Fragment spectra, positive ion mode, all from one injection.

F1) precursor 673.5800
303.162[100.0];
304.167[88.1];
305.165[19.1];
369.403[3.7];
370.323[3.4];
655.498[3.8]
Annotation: Ion formula probably C45H76NaO2+. The selected precursor is its M+2 isotope peak. tR 1710 s.

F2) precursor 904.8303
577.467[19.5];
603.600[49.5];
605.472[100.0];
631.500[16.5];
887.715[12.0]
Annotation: Ion formula probably C57H110NO6+. Some main peaks are unassigned, so the spectrum may be mixed. tR 1711 s.

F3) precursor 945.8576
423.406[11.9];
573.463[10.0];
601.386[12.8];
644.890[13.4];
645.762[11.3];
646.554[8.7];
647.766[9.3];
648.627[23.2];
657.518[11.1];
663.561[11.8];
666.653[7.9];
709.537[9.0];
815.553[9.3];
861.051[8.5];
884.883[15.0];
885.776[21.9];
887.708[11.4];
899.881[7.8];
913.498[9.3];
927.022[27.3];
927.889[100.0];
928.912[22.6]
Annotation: Ion formula probably C59H113N2O6+. This ion alone may not settle the call. Some main peaks are unassigned, so the spectrum may be mixed. tR 1715 s.

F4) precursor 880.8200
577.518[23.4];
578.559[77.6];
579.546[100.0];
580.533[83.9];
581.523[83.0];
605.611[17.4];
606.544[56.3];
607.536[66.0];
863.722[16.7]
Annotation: Ion formula probably C55H108NO6+. The selected precursor is its M+2 isotope peak. tR 1716 s.

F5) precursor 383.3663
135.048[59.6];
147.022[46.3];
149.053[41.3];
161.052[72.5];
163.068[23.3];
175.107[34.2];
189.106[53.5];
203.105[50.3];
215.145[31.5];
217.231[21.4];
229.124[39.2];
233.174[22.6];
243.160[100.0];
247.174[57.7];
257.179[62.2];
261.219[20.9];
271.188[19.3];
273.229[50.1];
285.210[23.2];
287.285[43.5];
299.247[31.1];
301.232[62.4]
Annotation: The ion is C28H47+. This scan alone may not settle the call. Some main peaks are unassigned, so the spectrum may be mixed. tR 1717 s.

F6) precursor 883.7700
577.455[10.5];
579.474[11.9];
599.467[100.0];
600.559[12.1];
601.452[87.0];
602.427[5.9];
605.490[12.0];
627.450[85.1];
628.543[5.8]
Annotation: The ion is C55H104NaO6+. This scan alone may not settle the call. Some main peaks are unassigned, so the spectrum may be mixed. tR 1719 s.

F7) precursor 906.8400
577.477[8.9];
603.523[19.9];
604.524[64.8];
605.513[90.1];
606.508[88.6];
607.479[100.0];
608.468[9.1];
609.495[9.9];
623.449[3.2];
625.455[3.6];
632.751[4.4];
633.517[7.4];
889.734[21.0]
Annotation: Ion formula probably C57H110NO6+. The selected precursor is its M+2 isotope peak. tR 1721 s.

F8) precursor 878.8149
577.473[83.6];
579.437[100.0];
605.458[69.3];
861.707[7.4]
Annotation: Ion formula probably C55H108NO6+. Some main peaks are unassigned, so the spectrum may be mixed. tR 1723 s.

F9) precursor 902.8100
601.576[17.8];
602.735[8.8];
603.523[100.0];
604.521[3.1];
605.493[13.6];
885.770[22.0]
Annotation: Ion formula probably C57H108NO6+. tR 1727 s.
Peak formulas, by exact mass: 603.523 C38H69NO4+•; 601.576 C37H77O5+

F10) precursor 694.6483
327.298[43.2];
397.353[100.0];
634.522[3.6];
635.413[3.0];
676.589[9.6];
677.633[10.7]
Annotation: Ion formula probably C47H84NO2+. This scan alone may not settle the call. Some main peaks are unassigned, so the spectrum may be mixed. tR 1730 s.

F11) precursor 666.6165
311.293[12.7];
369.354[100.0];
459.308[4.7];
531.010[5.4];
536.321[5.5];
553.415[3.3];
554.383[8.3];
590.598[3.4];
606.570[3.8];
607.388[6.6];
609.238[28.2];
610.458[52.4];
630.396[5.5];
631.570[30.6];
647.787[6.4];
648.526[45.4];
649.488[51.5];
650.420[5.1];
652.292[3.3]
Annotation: Ion formula probably C45H80NO2+. Some main peaks are unassigned, so the spectrum may be mixed. tR 1730 s.

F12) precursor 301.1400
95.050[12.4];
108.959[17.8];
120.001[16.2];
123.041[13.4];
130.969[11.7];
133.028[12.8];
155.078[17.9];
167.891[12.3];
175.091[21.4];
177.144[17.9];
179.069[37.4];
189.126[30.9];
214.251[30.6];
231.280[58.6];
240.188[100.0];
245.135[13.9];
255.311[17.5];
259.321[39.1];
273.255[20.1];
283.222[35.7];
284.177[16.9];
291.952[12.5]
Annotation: Ion formula probably C16H22NaO4+. This scan alone may not settle the call. tR 1733 s.

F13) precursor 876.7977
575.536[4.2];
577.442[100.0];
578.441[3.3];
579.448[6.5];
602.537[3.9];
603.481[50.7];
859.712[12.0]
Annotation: The ion is C55H106NO6+. This scan alone may not settle the call. Some main peaks are unassigned, so the spectrum may be mixed. tR 1734 s.

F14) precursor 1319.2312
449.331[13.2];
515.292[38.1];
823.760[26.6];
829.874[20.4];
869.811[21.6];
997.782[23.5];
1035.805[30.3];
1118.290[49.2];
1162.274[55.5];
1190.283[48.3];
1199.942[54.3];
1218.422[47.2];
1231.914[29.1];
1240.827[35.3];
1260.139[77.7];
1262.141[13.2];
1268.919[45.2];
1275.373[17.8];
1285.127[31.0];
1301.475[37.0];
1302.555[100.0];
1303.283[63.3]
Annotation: The ion is C90H160NO4+. This ion alone may not settle the call. Some main peaks are unassigned, so the spectrum may be mixed. tR 1740 s.

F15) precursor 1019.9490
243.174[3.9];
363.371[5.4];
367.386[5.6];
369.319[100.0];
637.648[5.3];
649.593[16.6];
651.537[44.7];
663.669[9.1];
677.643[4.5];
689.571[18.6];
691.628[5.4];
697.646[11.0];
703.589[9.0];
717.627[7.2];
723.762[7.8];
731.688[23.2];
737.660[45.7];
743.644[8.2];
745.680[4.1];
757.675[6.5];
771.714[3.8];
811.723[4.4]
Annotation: Ion formula probably C72H123O2+. This scan alone may not settle the call. Some main peaks are unassigned, so the spectrum may be mixed. tR 1741 s.

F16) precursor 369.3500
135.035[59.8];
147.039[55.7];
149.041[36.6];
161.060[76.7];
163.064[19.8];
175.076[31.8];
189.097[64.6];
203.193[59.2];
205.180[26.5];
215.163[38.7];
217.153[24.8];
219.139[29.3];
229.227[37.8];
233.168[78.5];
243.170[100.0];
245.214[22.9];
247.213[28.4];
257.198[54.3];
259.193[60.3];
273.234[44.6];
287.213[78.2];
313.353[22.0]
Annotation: Ion formula probably C27H45+. This scan alone may not settle the call. Some main peaks are unassigned, so the spectrum may be mixed. tR 1742 s.

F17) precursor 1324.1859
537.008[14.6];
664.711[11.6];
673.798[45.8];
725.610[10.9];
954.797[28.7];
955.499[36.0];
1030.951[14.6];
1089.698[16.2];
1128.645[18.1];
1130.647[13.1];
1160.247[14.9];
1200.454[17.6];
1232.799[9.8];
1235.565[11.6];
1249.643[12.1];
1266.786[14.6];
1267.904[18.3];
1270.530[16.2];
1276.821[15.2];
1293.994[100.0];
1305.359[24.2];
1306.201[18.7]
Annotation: Ion formula probably C90H156NaO4+. This ion alone may not settle the call. tR 1743 s.

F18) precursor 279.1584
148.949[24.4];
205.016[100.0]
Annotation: Ion formula probably C16H23O4+. Some main peaks are unassigned, so the spectrum may be mixed. tR 1745 s.

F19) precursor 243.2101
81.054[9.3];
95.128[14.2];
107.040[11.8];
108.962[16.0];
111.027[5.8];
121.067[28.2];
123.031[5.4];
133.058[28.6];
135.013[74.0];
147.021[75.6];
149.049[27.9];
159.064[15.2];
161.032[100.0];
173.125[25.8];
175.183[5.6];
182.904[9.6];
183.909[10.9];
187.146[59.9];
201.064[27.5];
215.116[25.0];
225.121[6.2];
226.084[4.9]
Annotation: The ion is C18H27+. This scan alone may not settle the call. Some main peaks are unassigned, so the spectrum may be mixed. tR 1746 s.

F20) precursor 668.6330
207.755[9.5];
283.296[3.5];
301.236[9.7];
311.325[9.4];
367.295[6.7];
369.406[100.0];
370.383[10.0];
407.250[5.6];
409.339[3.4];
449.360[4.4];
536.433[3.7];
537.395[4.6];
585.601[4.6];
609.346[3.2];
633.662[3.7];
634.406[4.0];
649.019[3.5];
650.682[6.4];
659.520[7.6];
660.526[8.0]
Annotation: The ion is C45H82NO2+. This scan alone may not settle the call. tR 1748 s.

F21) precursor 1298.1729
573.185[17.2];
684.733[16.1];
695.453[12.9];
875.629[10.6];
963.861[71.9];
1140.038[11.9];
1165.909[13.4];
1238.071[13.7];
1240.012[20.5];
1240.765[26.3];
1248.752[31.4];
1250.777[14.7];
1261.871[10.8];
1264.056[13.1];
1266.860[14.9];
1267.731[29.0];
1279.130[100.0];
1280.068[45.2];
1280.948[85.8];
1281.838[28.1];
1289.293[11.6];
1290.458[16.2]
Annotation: Ion formula probably C90H153O4+. This ion alone may not settle the call. tR 1748 s.

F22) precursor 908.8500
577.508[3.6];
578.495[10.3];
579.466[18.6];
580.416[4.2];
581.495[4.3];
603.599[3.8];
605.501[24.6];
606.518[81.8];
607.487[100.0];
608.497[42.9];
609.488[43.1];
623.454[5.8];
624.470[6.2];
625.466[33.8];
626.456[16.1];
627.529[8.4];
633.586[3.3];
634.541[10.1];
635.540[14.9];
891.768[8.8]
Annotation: Ion formula probably C57H112NO6+. The selected precursor is its M+2 isotope peak. tR 1755 s.

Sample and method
Organism or sample type: Homo sapiens
Acquired on: LTQ Velos ETD
Method: LC-MS/MS lipidomics, positive mode
Material: blood plasma
Clinical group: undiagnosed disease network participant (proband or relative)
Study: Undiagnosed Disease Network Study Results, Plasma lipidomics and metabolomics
